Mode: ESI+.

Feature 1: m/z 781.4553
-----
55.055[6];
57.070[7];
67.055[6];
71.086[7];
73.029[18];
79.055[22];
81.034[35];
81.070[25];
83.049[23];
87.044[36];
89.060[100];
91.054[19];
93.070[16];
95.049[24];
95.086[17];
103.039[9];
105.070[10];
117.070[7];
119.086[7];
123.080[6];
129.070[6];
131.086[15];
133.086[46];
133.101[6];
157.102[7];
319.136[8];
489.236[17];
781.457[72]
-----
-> Ion C36H70NaO16+, likely [M+Na]+ of C36H70O16; structure open. Likely class: Carboxylic acids and derivatives. This ion alone may not settle the call. It comes off at 6.0 min.
Peaks: 55.055: C4H7+; 57.070: C4H9+; 67.055: C5H7+; 71.086: C5H11+; 73.029: C3H5O2+; 79.055: C6H7+; 81.034: C5H5O+; 81.070: C6H9+; 83.049: C5H7O+; 87.044: C4H7O2+; 89.060: C4H9O2+; 91.054: C7H7+; 93.070: C7H9+; 95.049: C6H7O+; 95.086: C7H11+; 103.039: C4H7O3+; 105.070: C8H9+; 117.070: C9H9+; 119.086: C9H11+; 123.080: C8H11O+; 129.070: C10H9+; 131.086: C10H11+; 157.102: C12H13+; 319.136: C12H24NaO8+; 781.457: C36H70NaO16+ (precursor)

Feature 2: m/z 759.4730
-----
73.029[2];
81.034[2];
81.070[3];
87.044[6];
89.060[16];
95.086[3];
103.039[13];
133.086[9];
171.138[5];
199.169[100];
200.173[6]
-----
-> Tentatively CCCCCCCCCC(=O)OCCOCCOCCOCCOCCOCCOCCOCCOCCOCCOCCOCCOCC(=O)O or a related isomer (C36H70O16, [M+H]+). Likely class: Carboxylic acids and derivatives. It comes off at 6.0 min.
Peaks: 87.044: C4H7O2+; 89.060: C4H9O2+; 103.039: C4H7O3+; 171.138: C10H19O2+; 199.169: C12H23O2+
Candidates for C36H70O16 [M+H]+, with the chance of each: CCCCCCCCCC(=O)OCCOCCOCCOCCOCCOCCOCCOCCOCCOCCOCCOCCOCC(=O)O: 0.27; not listed: 0.73

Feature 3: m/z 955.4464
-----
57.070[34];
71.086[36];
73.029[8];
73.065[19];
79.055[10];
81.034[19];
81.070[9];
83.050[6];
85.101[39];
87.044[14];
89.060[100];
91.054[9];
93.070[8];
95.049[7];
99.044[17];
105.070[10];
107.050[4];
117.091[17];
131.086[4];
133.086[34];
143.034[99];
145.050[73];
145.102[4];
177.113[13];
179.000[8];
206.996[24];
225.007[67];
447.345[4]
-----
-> By mass alone: 145.050 C6H9O4+, 143.034 C6H7O4+, 117.091 C6H13O2+, 105.070 C8H9+, 99.044 C5H7O2+, 95.049 C6H7O+, 93.070 C7H9+, 91.054 C7H7+, 89.060 C4H9O2+, 87.044 C4H7O2+, 85.101 C6H13+, 83.050 C5H7O+, 81.070 C6H9+, 81.034 C5H5O+, 79.055 C6H7+, 73.065 C4H9O+, 73.029 C3H5O2+, 71.086 C5H11+, 57.070 C4H9+. Often a marker: 89.060 (polyethylene glycol unit); isomers are possible. It comes off at 5.9 min.

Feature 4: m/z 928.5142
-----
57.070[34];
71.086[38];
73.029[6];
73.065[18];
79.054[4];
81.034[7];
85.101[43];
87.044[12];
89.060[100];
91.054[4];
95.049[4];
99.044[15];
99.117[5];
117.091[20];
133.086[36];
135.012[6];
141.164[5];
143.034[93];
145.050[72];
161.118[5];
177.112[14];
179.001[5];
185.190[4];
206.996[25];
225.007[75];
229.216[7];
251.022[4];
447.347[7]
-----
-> By mass alone: 145.050 C6H9O4+, 143.034 C6H7O4+, 141.164 C10H21+, 117.091 C6H13O2+, 99.117 C7H15+, 99.044 C5H7O2+, 89.060 C4H9O2+, 87.044 C4H7O2+, 85.101 C6H13+, 81.034 C5H5O+, 73.065 C4H9O+, 73.029 C3H5O2+, 71.086 C5H11+, 57.070 C4H9+. Often a marker: 89.060 (polyethylene glycol unit); isomers are possible. It comes off at 5.9 min.

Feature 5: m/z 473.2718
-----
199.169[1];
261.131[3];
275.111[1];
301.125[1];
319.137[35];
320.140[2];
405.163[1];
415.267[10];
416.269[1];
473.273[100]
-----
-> Tentatively CCCCCCCCCC(=O)OCCOCCOCCOCCOCCOCC(=O)O (C22H42O9, [M+Na]+). Likely class: Carboxylic acids and derivatives. It comes off at 6.1 min.
Peaks: 261.131: C10H22NaO6+; 319.137: C12H24NaO8+; 415.267: C20H40NaO7+ (C2H2O2 lost); 473.273: C22H42NaO9+ (precursor)
Candidates for C22H42O9 [M+Na]+, with the chance of each: CCCCCCCCCC(=O)OCCOCCOCCOCCOCCOCC(=O)O: 0.69; not listed: 0.31

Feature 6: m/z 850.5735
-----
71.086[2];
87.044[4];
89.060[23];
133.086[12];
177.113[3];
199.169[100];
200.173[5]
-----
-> Tentatively CCCCCCCCCC(=O)OCCOCCOCCOCCOCCOCCOCCOCCOCCOCCOCCOCCOCCOCCOCCO (C40H80O17, [M+NH4]+). Likely class: Fatty Acyls. It comes off at 6.0 min.
Peaks: 87.044: C4H7O2+; 89.060: C4H9O2+; 199.169: C12H23O2+
Candidates for C40H80O17 [M+NH4]+, with the chance of each: CCCCCCCCCC(=O)OCCOCCOCCOCCOCCOCCOCCOCCOCCOCCOCCOCCOCCOCCOCCO: 0.68; not listed: 0.32

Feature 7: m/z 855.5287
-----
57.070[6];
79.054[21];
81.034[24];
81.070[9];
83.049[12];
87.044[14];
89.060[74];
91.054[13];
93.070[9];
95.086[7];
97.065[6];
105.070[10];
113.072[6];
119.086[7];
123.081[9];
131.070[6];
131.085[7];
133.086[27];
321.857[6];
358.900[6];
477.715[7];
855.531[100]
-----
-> Tentatively CCCCCCCCCC(=O)OCCOCCOCCOCCOCCOCCOCCOCCOCCOCCOCCOCCOCCOCCOCCO (C40H80O17, [M+Na]+). Likely class: Fatty Acyls. This ion alone may not settle the call. It comes off at 6.0 min.
Peaks: 57.070: C4H9+; 79.054: C6H7+; 81.034: C5H5O+; 81.070: C6H9+; 83.049: C5H7O+; 87.044: C4H7O2+; 89.060: C4H9O2+; 91.054: C7H7+; 93.070: C7H9+; 95.086: C7H11+; 97.065: C6H9O+; 105.070: C8H9+; 119.086: C9H11+; 123.081: C8H11O+; 131.070: C6H11O3+; 131.085: C10H11+; 855.531: C40H80NaO17+ (precursor)

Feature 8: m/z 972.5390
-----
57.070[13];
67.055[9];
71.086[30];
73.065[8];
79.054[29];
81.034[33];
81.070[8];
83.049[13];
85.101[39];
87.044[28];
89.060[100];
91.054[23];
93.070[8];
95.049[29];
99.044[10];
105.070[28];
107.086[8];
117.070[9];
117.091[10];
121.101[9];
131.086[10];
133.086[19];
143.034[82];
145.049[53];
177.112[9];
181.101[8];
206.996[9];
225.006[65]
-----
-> By mass alone: 143.034 C6H7O4+, 131.086 C10H11+, 121.101 C9H13+, 117.091 C6H13O2+, 117.070 C9H9+, 107.086 C8H11+, 105.070 C8H9+, 99.044 C5H7O2+, 95.049 C6H7O+, 93.070 C7H9+, 91.054 C7H7+, 89.060 C4H9O2+, 87.044 C4H7O2+, 85.101 C6H13+, 83.049 C5H7O+, 81.070 C6H9+, 81.034 C5H5O+, 79.054 C6H7+, 73.065 C4H9O+, 71.086 C5H11+, 67.055 C5H7+, 57.070 C4H9+. Often a marker: 91.054 (benzyl or tropylium), 89.060 (polyethylene glycol unit); isomers are possible. It comes off at 6.0 min.

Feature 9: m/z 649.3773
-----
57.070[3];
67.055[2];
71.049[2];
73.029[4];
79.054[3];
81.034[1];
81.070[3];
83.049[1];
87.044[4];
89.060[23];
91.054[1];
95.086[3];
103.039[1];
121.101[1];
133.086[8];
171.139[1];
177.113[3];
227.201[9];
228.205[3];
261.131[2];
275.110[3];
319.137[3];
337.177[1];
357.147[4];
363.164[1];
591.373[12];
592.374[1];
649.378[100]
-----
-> Tentatively CCCCCCCCCC(=O)OCCOCCOCCOCCOCCOCCOCCOCCOCCOCC(=O)O (C30H58O13, [M+Na]+). It comes off at 6.1 min.
Peaks: 57.070: C4H9+; 67.055: C5H7+; 71.049: C4H7O+; 73.029: C3H5O2+; 79.054: C6H7+; 81.034: C5H5O+; 81.070: C6H9+; 83.049: C5H7O+; 87.044: C4H7O2+; 89.060: C4H9O2+; 91.054: C7H7+; 95.086: C7H11+; 103.039: C4H7O3+; 121.101: C9H13+; 171.139: C10H19O2+; 227.201: C14H27O2+; 261.131: C10H22NaO6+; 275.110: C10H20NaO7+; 319.137: C12H24NaO8+; 649.378: C30H58NaO13+ (precursor)
Candidates for C30H58O13 [M+Na]+, with the chance of each: CCCCCCCCCC(=O)OCCOCCOCCOCCOCCOCCOCCOCCOCCOCC(=O)O: 0.70; not listed: 0.30

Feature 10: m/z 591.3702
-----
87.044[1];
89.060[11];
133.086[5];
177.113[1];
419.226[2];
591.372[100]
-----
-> By mass alone: 89.060 C4H9O2+, 87.044 C4H7O2+. Often a marker: 89.060 (polyethylene glycol unit); isomers are possible. It comes off at 6.0 min.

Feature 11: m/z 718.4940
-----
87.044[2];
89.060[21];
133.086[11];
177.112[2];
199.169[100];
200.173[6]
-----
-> Tentatively CCCCCCCCCC(=O)OCCOCCOCCOCCOCCOCCOCCOCCOCCOCCOCCOCCO (C34H68O14, [M+NH4]+). Likely class: Fatty Acyls. It comes off at 6.0 min.
Peaks: 89.060: C4H9O2+; 199.169: C12H23O2+
Candidates for C34H68O14 [M+NH4]+, with the chance of each: CCCCCCCCCC(=O)OCCOCCOCCOCCOCCOCCOCCOCCOCCOCCOCCOCCO: 0.62; not listed: 0.38

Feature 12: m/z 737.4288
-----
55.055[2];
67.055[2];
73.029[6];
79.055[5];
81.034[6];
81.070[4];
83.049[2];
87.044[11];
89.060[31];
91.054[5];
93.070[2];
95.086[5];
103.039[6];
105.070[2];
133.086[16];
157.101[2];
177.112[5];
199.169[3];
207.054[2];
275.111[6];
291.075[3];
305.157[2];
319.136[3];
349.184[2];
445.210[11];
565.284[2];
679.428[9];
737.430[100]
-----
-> Tentatively CCCCCCCCCC(=O)OCCOCCOCCOCCOCCOCCOCCOCCOCCOCCOCCOCC(=O)O (C34H66O15, [M+Na]+). It comes off at 6.0 min.
Peaks: 55.055: C4H7+; 67.055: C5H7+; 73.029: C3H5O2+; 79.055: C6H7+; 81.034: C5H5O+; 81.070: C6H9+; 83.049: C5H7O+; 87.044: C4H7O2+; 89.060: C4H9O2+; 91.054: C7H7+; 93.070: C7H9+; 95.086: C7H11+; 103.039: C4H7O3+; 105.070: C8H9+; 157.101: C12H13+; 199.169: C12H23O2+; 275.111: C10H20NaO7+; 305.157: C12H26NaO7+; 319.136: C12H24NaO8+; 349.184: C14H30NaO8+; 565.284: C24H46NaO13+; 679.428: C34H63O13+ (H3NaO2 lost); 737.430: C34H66NaO15+ (precursor)
Candidates for C34H66O15 [M+Na]+, with the chance of each: CCCCCCCCCC(=O)OCCOCCOCCOCCOCCOCCOCCOCCOCCOCCOCCOCC(=O)O: 0.55; not listed: 0.45

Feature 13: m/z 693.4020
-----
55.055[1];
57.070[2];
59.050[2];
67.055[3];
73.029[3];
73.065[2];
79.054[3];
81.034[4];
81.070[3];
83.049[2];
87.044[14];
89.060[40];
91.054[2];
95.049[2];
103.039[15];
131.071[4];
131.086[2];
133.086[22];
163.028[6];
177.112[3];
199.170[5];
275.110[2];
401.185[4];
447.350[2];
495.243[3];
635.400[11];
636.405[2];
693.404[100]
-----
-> Tentatively CCCCCCCCCC(=O)OCCOCCOCCOCCOCCOCCOCCOCCOCCOCCOCC(=O)O (C32H62O14, [M+Na]+). This scan alone may not settle the call. It comes off at 6.0 min.
Peaks: 57.070: C4H9+; 59.050: C3H7O+; 67.055: C5H7+; 73.029: C3H5O2+; 73.065: C4H9O+; 79.054: C6H7+; 81.034: C5H5O+; 81.070: C6H9+; 83.049: C5H7O+; 87.044: C4H7O2+; 89.060: C4H9O2+; 91.054: C7H7+; 95.049: C6H7O+; 103.039: C4H7O3+; 131.071: C6H11O3+; 131.086: C10H11+; 199.170: C12H23O2+; 275.110: C10H20NaO7+; 693.404: C32H62NaO14+ (precursor)
Candidates for C32H62O14 [M+Na]+, with the chance of each: CCCCCCCCCC(=O)OCCOCCOCCOCCOCCOCCOCCOCCOCCOCCOCC(=O)O: 0.51; not listed: 0.49

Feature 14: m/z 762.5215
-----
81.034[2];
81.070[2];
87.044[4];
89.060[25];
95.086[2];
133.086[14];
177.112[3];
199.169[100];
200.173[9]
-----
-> [M+NH4]+ of C36H72O15, probably CCCCCCCCCC(=O)OCCOCCOCCOCCOCCOCCOCCOCCOCCOCCOCCOCCOCCO. Likely class: Fatty Acyls. It comes off at 6.0 min.
Peaks: 87.044: C4H7O2+; 89.060: C4H9O2+ (*CCOCCO); 199.169: C12H23O2+ (*CCOC(=O)CCCCCCCCC)
Candidates for C36H72O15 [M+NH4]+, with the chance of each: CCCCCCCCCC(=O)OCCOCCOCCOCCOCCOCCOCCOCCOCCOCCOCCOCCOCCO: 0.72; not listed: 0.28

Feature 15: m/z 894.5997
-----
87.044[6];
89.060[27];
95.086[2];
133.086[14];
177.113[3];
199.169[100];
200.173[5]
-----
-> Tentatively CCCCCCCCCC(=O)OCCOCCOCCOCCOCCOCCOCCOCCOCCOCCOCCOCCOCCOCCOCCOCCO (C42H84O18, [M+NH4]+). This scan alone may not settle the call. It comes off at 6.0 min.
Peaks: 87.044: C4H7O2+; 89.060: C4H9O2+; 199.169: C12H23O2+
Candidates for C42H84O18 [M+NH4]+, with the chance of each: CCCCCCCCCC(=O)OCCOCCOCCOCCOCCOCCOCCOCCOCCOCCOCCOCCOCCOCCOCCOCCO: 0.51; not listed: 0.49

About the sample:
Sample origin: Homo sapiens
MS platform: Q Exactive
Run details: material: feces; extract: 100% water; method: C18 RP-UHPLC Q Exactive positive; swab type: S1
Title: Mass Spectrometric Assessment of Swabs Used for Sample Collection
